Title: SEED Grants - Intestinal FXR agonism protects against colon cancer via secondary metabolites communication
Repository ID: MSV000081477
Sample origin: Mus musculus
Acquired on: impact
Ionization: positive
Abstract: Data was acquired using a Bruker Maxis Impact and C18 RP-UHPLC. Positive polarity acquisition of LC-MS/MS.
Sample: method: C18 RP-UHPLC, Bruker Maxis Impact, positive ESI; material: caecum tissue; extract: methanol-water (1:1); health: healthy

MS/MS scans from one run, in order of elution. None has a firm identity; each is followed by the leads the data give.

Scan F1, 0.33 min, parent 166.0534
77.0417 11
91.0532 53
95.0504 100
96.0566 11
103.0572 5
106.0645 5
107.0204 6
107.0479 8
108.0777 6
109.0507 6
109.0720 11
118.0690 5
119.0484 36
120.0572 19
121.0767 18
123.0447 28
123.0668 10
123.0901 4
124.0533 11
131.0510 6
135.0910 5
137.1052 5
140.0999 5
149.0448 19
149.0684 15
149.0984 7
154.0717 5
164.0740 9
Small ions: 106.0645 C7H8N+.

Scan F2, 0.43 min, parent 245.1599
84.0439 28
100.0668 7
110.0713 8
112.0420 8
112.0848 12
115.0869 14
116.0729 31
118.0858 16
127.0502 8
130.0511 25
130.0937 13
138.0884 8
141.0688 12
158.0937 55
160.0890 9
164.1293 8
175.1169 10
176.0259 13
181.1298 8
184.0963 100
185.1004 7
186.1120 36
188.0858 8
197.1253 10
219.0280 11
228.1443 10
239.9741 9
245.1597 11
C10H21N4O3+; most likely C10H20N4O3 as [M+H]+. No structure assigned. Class: Carboxylic acids and derivatives. A better scan would help confirm this. Estimated probability 0.72.
Annotated peaks: m/z 245.1597 C10H21N4O3+ (precursor); m/z 186.1120 C9H16NO3+ (CH5N3 lost); m/z 184.0963 C9H14NO3+ (CH7N3 lost); m/z 181.1298 C5H17N4O3+ (C5H4 lost); m/z 127.0502 C5H7N2O2+; m/z 118.0858 C5H12NO2+; m/z 115.0869 C5H11N2O+; m/z 110.0713 C5H8N3+; m/z 84.0439 C4H6NO+

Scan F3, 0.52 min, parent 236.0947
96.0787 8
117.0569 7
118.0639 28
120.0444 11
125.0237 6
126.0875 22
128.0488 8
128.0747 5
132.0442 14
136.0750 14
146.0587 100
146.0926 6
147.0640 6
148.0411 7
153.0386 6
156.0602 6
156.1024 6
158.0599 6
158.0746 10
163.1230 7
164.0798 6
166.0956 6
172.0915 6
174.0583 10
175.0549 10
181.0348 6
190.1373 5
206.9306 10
Small ions: 128.0488 C9H6N+.

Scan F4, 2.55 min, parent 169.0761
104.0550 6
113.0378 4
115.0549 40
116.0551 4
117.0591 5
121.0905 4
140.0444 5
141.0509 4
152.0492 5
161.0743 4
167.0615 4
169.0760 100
Composition C11H9N2+; not identified further. A better scan would help confirm this.

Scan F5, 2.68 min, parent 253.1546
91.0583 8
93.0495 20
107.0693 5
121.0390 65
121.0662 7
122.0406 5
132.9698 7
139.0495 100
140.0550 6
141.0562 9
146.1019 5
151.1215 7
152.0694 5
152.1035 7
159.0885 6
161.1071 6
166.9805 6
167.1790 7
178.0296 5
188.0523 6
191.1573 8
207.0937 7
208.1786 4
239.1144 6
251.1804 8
Formula candidates: C13H21N2O3+ (39% of fragment height). Small ions: 161.1071 C10H13N2+, 139.0495 C6H7N2O2+.

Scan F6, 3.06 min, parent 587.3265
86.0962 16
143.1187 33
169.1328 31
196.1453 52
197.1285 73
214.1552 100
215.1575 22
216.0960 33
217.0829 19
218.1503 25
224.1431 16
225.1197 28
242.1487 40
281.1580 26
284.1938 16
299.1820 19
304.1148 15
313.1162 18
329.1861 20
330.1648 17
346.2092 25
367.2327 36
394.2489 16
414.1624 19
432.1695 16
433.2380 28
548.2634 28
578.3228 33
Small ions: 169.1328 C9H17N2O+, 86.0962 C5H12N+. Possible markers: 86.0962 (leucine or isoleucine immonium).

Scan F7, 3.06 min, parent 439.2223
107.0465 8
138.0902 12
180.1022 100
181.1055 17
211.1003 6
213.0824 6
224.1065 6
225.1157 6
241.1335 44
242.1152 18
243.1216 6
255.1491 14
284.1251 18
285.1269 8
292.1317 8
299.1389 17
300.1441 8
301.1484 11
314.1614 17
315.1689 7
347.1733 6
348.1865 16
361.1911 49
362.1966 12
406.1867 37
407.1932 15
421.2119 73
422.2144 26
Ion formula probably C25H31N2O5+. Estimated probability 0.84.
Annotated peaks: m/z 421.2119 C25H29N2O4+ (H2O lost); m/z 406.1867 C24H26N2O4+•; m/z 361.1911 C23H25N2O2+ (C2H6O3 lost); m/z 347.1733 C22H23N2O2+ (C3H8O3 lost); m/z 315.1689 C18H23N2O3+; m/z 314.1614 C18H22N2O3+•; m/z 299.1389 C17H19N2O3+; m/z 292.1317 C19H18NO2+; m/z 255.1491 C16H19N2O+; m/z 243.1216 C12H19O5+; m/z 242.1152 C12H18O5+•; m/z 241.1335 C15H17N2O+; m/z 224.1065 C15H14NO+; m/z 180.1022 C10H14NO2+; m/z 138.0902 C8H12NO+

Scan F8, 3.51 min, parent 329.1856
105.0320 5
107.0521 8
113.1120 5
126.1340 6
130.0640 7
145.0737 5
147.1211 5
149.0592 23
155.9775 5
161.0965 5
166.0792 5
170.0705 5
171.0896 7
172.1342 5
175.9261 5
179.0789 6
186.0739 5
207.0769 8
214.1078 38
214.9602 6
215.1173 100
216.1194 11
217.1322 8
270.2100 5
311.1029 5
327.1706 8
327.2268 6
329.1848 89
C19H25N2O3+; most likely C19H24N2O3 as [M+H]+. No structure assigned. Estimated probability 0.76.
Annotated peaks: m/z 329.1848 C19H25N2O3+ (precursor); m/z 217.1322 C13H17N2O+; m/z 215.1173 C13H15N2O+; m/z 161.0965 C11H13O+; m/z 149.0592 C9H9O2+; m/z 130.0640 C9H8N+

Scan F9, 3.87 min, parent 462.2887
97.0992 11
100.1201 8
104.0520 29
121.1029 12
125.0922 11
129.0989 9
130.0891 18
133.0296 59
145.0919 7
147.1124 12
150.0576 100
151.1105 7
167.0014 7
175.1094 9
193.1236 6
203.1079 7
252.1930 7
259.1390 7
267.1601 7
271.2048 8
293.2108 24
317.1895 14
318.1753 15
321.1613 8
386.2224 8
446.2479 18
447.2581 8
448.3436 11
Ion formula probably C23H44NO6S+. A better scan would help confirm this.

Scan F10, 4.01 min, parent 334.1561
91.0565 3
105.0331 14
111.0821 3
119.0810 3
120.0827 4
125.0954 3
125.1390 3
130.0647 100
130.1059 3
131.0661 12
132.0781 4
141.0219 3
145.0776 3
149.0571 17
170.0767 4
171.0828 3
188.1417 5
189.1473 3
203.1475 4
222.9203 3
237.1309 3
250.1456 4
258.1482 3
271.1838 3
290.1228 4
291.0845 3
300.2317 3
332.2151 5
C20H20N3O2+; most likely C20H19N3O2 as [M+H]+. No structure assigned. A better scan would help confirm this. Estimated probability 0.76.
Annotated peaks: m/z 149.0571 C7H7N3O+•; m/z 130.0647 C9H8N+; m/z 105.0331 C7H5O+

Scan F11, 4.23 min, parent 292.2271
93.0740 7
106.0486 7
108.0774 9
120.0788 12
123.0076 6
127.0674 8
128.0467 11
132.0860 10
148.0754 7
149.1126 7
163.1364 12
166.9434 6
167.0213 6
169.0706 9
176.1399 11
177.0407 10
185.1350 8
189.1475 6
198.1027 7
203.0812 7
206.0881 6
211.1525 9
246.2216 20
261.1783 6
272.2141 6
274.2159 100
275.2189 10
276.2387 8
Formula candidates: C18H30NO2+ (25% of fragment height). If right, neutral C18H29NO2, [M+H]+. If C18H30NO2+: main product ions: 274.2159 C18H28NO+, 246.2216 C17H28N+, 148.0754 C9H10NO+. Losses from the precursor: H2O to 274.2159, CH2O2 to 246.2216.

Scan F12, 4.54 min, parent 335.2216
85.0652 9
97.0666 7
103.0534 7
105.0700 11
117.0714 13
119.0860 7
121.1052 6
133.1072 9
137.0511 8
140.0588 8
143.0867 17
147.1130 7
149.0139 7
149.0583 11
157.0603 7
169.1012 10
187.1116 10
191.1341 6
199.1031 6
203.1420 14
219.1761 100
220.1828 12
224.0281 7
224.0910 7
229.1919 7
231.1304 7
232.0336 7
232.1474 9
Ion formula probably C20H31O4+.

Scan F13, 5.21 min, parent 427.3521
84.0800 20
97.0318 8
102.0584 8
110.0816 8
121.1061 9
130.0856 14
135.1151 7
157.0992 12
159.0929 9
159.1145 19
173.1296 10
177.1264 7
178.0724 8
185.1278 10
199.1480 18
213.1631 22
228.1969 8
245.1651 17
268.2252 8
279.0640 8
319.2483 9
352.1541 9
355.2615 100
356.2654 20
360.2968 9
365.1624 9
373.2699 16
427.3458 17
Composition C24H47N2O4+; not identified further. A better scan would help confirm this.

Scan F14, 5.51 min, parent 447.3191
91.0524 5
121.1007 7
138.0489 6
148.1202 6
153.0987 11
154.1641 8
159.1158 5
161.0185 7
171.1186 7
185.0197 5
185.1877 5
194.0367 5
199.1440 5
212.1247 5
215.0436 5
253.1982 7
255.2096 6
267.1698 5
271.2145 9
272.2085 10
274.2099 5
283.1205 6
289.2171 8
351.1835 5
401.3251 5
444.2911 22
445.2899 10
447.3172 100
Small ions: 159.1158 C12H15+, 121.1007 C9H13+.

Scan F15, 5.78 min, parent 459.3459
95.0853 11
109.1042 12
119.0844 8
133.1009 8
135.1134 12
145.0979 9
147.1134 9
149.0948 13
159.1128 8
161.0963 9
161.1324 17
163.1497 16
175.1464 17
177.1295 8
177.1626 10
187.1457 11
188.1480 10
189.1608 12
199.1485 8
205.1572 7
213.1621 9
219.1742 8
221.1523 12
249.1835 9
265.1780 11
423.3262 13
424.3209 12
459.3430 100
Composition C29H47O4+; not identified further.

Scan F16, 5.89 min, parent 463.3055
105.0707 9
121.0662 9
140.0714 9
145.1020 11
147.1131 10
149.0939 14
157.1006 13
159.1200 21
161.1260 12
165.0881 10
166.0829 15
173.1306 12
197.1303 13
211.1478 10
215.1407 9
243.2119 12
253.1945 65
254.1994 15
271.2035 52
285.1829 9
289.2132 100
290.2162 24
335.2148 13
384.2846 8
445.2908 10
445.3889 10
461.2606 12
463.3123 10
Ion formula probably C27H43O6+. Much of the strong signal is not assigned to this ion.

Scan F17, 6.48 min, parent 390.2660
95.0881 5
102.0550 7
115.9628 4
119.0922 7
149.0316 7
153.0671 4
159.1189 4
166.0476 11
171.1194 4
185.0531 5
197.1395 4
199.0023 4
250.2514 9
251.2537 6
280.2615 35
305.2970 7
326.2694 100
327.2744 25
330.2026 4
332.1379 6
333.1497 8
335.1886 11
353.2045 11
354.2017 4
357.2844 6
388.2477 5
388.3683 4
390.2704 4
C20H40NO4S+; most likely C20H39NO4S as [M+H]+. No structure assigned. Estimated probability 0.77.
Annotated peaks: m/z 390.2704 C20H40NO4S+ (precursor); m/z 326.2694 C19H36NO3+ (CH4OS lost); m/z 280.2615 C18H34NO+; m/z 250.2514 C17H32N+; m/z 171.1194 C10H19S+; m/z 102.0550 C4H8NO2+

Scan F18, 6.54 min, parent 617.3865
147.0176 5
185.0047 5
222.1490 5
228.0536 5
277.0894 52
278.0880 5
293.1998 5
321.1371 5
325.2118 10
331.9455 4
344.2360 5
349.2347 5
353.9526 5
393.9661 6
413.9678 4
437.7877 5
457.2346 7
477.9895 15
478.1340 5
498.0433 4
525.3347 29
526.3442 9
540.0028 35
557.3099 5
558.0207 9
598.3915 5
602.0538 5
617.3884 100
No annotation.

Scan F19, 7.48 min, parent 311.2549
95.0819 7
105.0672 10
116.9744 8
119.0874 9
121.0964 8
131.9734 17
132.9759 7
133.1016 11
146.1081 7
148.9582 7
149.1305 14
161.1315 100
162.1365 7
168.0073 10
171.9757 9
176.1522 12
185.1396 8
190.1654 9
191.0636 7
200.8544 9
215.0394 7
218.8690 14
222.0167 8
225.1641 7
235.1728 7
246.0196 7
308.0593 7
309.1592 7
Small ions: 121.0964 C4H13N2O2+.
